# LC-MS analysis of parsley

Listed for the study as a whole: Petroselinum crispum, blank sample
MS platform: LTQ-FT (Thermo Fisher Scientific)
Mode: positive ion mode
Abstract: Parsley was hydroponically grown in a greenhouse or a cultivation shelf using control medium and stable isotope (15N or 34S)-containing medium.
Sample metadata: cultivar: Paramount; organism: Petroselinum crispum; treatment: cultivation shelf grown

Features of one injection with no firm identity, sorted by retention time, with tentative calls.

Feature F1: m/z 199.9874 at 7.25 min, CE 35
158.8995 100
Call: Reads as inorganic or metal-containing ion.

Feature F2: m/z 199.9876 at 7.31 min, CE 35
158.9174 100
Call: Reads as inorganic or metal-containing ion.

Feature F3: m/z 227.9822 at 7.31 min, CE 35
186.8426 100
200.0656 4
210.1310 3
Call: Reads as inorganic or metal-containing ion. This scan alone may not settle the call.

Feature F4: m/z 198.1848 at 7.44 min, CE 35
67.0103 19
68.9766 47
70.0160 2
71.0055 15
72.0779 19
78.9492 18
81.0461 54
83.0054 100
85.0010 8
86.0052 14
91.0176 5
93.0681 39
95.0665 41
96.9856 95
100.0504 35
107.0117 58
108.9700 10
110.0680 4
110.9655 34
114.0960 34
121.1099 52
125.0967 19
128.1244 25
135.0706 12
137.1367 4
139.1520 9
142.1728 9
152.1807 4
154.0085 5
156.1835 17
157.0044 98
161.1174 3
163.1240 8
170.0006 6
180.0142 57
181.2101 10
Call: Best ion formula, uncertain: C12H24NO+. Much of the strong signal is not assigned to this ion.

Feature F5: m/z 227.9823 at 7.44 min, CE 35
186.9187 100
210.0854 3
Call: Reads as inorganic or metal-containing ion. This scan alone may not settle the call.

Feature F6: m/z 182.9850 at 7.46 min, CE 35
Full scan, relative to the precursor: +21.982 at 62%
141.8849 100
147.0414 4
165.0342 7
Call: Reads as inorganic or metal-containing ion.

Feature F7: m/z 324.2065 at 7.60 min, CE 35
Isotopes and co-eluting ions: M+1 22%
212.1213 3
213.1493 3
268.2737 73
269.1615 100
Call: Best ion formula, uncertain: C20H26N3O+. This scan alone may not settle the call. Much of the strong signal is not assigned to this ion.

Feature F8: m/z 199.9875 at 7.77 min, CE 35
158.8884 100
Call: Reads as inorganic or metal-containing ion. This scan alone may not settle the call.

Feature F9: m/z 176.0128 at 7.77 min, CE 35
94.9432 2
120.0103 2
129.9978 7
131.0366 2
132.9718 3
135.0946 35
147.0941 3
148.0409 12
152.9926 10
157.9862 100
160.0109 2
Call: Reads as inorganic or metal-containing ion. This scan alone may not settle the call.

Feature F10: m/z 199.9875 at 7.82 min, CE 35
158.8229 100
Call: Reads as inorganic or metal-containing ion. This scan alone may not settle the call.

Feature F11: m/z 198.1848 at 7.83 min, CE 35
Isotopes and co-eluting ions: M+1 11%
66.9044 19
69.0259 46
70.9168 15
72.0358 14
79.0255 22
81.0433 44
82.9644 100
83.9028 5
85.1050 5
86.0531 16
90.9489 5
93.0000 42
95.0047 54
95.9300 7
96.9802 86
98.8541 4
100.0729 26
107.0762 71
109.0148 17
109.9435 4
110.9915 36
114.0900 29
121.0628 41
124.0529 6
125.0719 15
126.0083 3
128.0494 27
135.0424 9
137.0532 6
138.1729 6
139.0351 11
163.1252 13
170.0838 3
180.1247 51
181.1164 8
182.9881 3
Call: Best ion formula, uncertain: C12H24NO+. Much of the strong signal is not assigned to this ion.

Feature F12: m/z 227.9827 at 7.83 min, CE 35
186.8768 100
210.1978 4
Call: Reads as inorganic or metal-containing ion. This scan alone may not settle the call.

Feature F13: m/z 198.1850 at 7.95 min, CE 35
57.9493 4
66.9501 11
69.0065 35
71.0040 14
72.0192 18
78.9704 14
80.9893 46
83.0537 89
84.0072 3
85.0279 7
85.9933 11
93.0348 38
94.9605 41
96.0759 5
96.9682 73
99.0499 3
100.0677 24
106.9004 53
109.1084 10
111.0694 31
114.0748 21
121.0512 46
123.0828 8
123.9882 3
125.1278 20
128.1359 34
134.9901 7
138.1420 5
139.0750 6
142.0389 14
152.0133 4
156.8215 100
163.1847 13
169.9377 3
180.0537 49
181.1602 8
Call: Best ion formula, uncertain: C12H24NO+. Much of the strong signal is not assigned to this ion.

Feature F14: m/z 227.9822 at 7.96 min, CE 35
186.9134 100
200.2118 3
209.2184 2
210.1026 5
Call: Reads as inorganic or metal-containing ion. This scan alone may not settle the call.

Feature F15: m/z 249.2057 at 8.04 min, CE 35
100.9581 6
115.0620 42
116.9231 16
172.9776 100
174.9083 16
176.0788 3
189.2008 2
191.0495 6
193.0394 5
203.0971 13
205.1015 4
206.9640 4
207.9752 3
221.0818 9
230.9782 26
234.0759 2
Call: Reads as inorganic or metal-containing ion. This scan alone may not settle the call.

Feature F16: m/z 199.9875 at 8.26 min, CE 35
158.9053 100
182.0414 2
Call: Reads as inorganic or metal-containing ion. This scan alone may not settle the call.
